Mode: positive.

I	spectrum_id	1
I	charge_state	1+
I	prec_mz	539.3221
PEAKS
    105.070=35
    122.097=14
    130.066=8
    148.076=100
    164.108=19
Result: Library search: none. Formula: undetermined. Low-mass fragments fit 130.066 C9H8N+, 122.097 C8H12N+, 105.070 C8H9+. RT = 58 s

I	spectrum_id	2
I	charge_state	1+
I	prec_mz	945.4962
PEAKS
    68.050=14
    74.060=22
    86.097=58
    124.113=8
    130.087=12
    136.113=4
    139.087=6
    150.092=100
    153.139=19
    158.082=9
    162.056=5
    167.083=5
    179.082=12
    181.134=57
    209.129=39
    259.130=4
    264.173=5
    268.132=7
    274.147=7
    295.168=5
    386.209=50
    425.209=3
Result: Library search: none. Formula: undetermined. Low-mass fragments fit 158.082 C7H12NO3+, 153.139 C9H17N2+, 139.087 C7H11N2O+, 124.113 C8H14N+, 86.097 C5H12N+, 74.060 C3H8NO+, 68.050 C4H6N+. Commonly read as 86.097 (leucine or isoleucine immonium), though other structures fit. RT = 131 s

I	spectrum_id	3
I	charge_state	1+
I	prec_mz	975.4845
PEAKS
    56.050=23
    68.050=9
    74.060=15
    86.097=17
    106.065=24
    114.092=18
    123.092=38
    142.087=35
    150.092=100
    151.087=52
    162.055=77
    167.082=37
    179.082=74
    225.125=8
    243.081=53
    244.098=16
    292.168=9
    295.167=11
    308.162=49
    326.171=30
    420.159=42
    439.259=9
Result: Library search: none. Formula: undetermined. Low-mass fragments fit 123.092 C7H11N2+, 106.065 C7H8N+, 86.097 C5H12N+, 74.060 C3H8NO+, 68.050 C4H6N+, 56.050 C3H6N+. Commonly read as 86.097 (leucine or isoleucine immonium), though other structures fit. RT = 147 s

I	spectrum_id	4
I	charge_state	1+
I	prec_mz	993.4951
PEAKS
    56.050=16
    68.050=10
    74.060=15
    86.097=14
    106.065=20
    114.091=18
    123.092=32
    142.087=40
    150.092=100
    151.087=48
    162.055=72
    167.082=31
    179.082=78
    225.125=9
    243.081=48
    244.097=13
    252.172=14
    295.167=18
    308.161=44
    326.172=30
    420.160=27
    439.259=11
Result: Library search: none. Formula: undetermined. Low-mass fragments fit 123.092 C7H11N2+, 106.065 C7H8N+, 86.097 C5H12N+, 74.060 C3H8NO+, 68.050 C4H6N+, 56.050 C3H6N+. RT = 148 s

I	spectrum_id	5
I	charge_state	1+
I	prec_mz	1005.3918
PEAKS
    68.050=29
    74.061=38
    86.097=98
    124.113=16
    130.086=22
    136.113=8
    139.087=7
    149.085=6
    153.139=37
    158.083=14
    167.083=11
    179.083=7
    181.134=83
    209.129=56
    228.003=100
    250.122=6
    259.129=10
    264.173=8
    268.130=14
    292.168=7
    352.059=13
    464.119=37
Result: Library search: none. Formula: undetermined. Low-mass fragments fit 153.139 C9H17N2+, 139.087 C7H11N2O+, 136.113 C9H14N+, 124.113 C8H14N+, 86.097 C5H12N+, 74.061 C3H8NO+, 68.050 C4H6N+. Commonly read as 86.097 (leucine or isoleucine immonium), though other structures fit. RT = 197 s

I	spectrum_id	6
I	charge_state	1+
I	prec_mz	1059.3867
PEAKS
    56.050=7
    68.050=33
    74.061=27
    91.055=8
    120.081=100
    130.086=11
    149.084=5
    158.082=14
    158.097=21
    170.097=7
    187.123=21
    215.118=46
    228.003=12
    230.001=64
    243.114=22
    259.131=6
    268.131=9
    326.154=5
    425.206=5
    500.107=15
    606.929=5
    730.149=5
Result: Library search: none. Formula: undetermined. Low-mass fragments fit 170.097 C12H12N+, 158.097 C11H12N+, 158.082 C7H12NO3+, 120.081 C8H10N+, 91.055 C7H7+, 74.061 C3H8NO+, 68.050 C4H6N+, 56.050 C3H6N+. Commonly read as 120.081 (phenylalanine immonium), though other structures fit. RT = 214 s

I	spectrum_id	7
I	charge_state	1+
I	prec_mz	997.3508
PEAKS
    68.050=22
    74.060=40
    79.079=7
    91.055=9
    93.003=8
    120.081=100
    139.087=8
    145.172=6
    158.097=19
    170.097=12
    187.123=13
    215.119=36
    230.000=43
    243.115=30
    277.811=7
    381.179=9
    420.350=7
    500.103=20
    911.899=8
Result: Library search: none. Formula: undetermined. Low-mass fragments fit 170.097 C12H12N+, 158.097 C11H12N+, 139.087 C7H11N2O+, 120.081 C8H10N+, 91.055 C7H7+, 74.060 C3H8NO+, 68.050 C4H6N+. Commonly read as 120.081 (phenylalanine immonium), though other structures fit. RT = 219 s

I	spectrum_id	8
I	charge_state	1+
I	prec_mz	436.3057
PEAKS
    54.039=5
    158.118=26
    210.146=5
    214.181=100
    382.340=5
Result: Best ion formula, uncertain: C25H42NO5+. (p = 0.76). RT = 224 s.
Peak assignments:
- 158.118 C8H16NO2+
- 214.181 C12H24NO2+

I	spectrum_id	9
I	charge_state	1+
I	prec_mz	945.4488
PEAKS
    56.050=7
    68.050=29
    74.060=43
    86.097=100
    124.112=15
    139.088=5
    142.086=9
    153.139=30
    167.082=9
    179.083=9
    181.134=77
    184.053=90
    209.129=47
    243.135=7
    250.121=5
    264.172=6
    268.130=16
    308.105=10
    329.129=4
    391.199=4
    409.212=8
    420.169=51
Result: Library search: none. Formula: undetermined. Low-mass fragments fit 153.139 C9H17N2+, 139.088 C7H11N2O+, 124.112 C8H14N+, 86.097 C5H12N+, 74.060 C3H8NO+, 68.050 C4H6N+, 56.050 C3H6N+. Commonly read as 86.097 (leucine or isoleucine immonium), though other structures fit. RT = 276 s

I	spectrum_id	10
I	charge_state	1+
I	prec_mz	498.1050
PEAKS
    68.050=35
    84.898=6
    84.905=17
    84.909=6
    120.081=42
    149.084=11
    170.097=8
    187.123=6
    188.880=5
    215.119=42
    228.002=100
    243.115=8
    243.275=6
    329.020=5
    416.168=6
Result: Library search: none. Formula: undetermined. Low-mass fragments fit 170.097 C12H12N+, 120.081 C8H10N+, 68.050 C4H6N+. Commonly read as 120.081 (phenylalanine immonium), though other structures fit. RT = 278 s

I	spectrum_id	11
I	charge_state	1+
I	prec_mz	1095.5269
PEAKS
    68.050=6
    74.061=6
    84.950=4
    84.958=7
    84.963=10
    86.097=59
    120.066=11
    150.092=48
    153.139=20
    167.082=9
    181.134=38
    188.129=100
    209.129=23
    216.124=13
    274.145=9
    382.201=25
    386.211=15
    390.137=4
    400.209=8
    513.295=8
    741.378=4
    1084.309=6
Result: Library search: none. Formula: undetermined. Low-mass fragments fit 153.139 C9H17N2+, 120.066 C4H10NO3+, 86.097 C5H12N+, 74.061 C3H8NO+, 68.050 C4H6N+. Commonly read as 86.097 (leucine or isoleucine immonium), though other structures fit. RT = 286 s

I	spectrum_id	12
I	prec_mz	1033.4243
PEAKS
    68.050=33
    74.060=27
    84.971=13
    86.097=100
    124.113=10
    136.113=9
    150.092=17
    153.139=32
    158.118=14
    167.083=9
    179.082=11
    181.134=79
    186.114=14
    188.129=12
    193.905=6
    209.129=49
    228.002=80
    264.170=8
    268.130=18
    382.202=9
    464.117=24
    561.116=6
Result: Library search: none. Formula: undetermined. Low-mass fragments fit 158.118 C8H16NO2+, 153.139 C9H17N2+, 150.092 C9H12NO+, 136.113 C9H14N+, 124.113 C8H14N+, 86.097 C5H12N+, 74.060 C3H8NO+, 68.050 C4H6N+. Commonly read as 86.097 (leucine or isoleucine immonium), though other structures fit. RT = 288 s

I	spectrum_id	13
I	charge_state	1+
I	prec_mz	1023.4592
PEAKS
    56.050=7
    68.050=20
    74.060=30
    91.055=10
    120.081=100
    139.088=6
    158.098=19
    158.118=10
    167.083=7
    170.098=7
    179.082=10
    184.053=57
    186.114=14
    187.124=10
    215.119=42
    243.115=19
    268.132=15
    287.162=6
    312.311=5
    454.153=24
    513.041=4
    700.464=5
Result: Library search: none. Formula: undetermined. Low-mass fragments fit 170.098 C12H12N+, 158.118 C8H16NO2+, 158.098 C11H12N+, 139.088 C7H11N2O+, 120.081 C8H10N+, 91.055 C7H7+, 74.060 C3H8NO+, 68.050 C4H6N+, 56.050 C3H6N+. Commonly read as 120.081 (phenylalanine immonium), though other structures fit. RT = 290 s

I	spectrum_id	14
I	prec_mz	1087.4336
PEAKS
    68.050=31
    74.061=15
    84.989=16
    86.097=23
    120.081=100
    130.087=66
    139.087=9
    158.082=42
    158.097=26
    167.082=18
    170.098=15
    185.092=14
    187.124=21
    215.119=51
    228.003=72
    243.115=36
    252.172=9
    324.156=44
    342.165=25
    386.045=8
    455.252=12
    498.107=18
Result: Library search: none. Formula: undetermined. Low-mass fragments fit 170.098 C12H12N+, 158.097 C11H12N+, 158.082 C7H12NO3+, 139.087 C7H11N2O+, 120.081 C8H10N+, 86.097 C5H12N+, 74.061 C3H8NO+, 68.050 C4H6N+. Commonly read as 120.081 (phenylalanine immonium), 86.097 (leucine or isoleucine immonium), though other structures fit. RT = 291 s

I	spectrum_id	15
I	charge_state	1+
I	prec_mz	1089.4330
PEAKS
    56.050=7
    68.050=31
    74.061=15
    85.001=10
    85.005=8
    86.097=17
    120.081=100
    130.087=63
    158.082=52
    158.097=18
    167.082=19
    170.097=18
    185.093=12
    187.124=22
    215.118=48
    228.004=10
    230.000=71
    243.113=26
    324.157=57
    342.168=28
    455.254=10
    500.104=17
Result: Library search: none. Formula: undetermined. Low-mass fragments fit 170.097 C12H12N+, 158.097 C11H12N+, 158.082 C7H12NO3+, 120.081 C8H10N+, 86.097 C5H12N+, 74.061 C3H8NO+, 68.050 C4H6N+, 56.050 C3H6N+. Commonly read as 120.081 (phenylalanine immonium), 86.097 (leucine or isoleucine immonium), though other structures fit. RT = 294 s

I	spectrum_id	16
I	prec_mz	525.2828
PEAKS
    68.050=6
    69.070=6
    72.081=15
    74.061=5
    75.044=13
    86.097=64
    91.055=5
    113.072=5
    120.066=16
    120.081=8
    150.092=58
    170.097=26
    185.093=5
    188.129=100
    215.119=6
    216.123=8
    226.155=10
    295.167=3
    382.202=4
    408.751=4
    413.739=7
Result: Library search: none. Formula: undetermined. Low-mass fragments fit 170.097 C12H12N+, 120.081 C8H10N+, 120.066 C4H10NO3+, 86.097 C5H12N+, 75.044 C3H7O2+, 72.081 C4H10N+, 69.070 C5H9+, 68.050 C4H6N+. Commonly read as 86.097 (leucine or isoleucine immonium), though other structures fit. RT = 306 s

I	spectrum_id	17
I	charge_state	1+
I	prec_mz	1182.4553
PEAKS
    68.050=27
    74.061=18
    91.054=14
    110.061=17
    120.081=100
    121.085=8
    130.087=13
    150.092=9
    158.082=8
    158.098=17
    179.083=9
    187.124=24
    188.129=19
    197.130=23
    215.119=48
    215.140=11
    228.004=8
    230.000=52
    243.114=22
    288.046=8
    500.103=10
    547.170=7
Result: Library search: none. Formula: undetermined. Low-mass fragments fit 158.098 C11H12N+, 158.082 C7H12NO3+, 150.092 C9H12NO+, 130.087 C6H12NO2+, 120.081 C8H10N+, 110.061 C6H8NO+, 91.054 C7H7+, 74.061 C3H8NO+, 68.050 C4H6N+. Commonly read as 120.081 (phenylalanine immonium), though other structures fit. RT = 315 s

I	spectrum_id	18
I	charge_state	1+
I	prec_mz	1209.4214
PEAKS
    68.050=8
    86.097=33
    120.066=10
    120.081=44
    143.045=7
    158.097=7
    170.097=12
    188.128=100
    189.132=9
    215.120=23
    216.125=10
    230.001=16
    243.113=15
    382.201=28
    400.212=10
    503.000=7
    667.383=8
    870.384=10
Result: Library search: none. Formula: undetermined. Low-mass fragments fit 170.097 C12H12N+, 158.097 C11H12N+, 143.045 C5H7N2O3+, 120.081 C8H10N+, 120.066 C4H10NO3+, 86.097 C5H12N+, 68.050 C4H6N+. Commonly read as 120.081 (phenylalanine immonium), 86.097 (leucine or isoleucine immonium), though other structures fit. RT = 363 s

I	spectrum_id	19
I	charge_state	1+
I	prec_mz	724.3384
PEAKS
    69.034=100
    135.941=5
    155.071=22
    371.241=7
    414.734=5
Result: Best ion formula, uncertain: C32H54NO17+. (p = 0.54). RT = 467 s.
Peak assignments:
- 69.034 C4H5O+
- 155.071 C8H11O3+
- 371.241 C20H35O6+
Ranked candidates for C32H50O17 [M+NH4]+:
- Cc1cc2c(c(O)c1OC1OC(COC3OCC(O)C(O)C3O)C(O)C(O)C1O)C(C)C(OC1OC(CO)C(O)C(O)C1O)CC2C(C)C: 0.14
- not listed: 0.86

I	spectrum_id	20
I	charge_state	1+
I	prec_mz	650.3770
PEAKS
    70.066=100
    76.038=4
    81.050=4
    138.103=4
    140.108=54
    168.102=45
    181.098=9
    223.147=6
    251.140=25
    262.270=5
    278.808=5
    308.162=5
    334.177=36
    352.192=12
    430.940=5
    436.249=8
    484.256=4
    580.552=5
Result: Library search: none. Formula: undetermined. Low-mass fragments fit 140.108 C8H14NO+, 70.066 C4H8N+. Commonly read as 70.066 (proline immonium), though other structures fit. RT = 489 s

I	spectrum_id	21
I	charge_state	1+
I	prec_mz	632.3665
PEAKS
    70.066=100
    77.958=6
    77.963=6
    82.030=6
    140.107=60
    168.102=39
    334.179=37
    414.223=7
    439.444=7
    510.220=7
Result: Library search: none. Candidate ion formulas, none certain: C31H54NO12+, score 0.25. Low-mass fragments fit 70.066 C4H8N+. Commonly read as 70.066 (proline immonium), though other structures fit. RT = 503 s

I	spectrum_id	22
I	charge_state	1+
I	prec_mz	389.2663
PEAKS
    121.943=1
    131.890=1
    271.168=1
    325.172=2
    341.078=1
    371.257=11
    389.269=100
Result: Best ion formula, uncertain: C22H38NaO4+. (p = 0.74). RT = 549 s.
Peak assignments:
- 271.168 C16H24NaO2+
- 371.257 C22H36NaO3+ (loss of H2O)
- 389.269 precursor

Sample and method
Species: Cyanobacteria
Instrument: Q Exactive
Method: Q Exactive positive, data-dependent top 4
Title: Cyanobacteria 2286 metabolomics on Q Exactive
Tags: Cyanobacteria
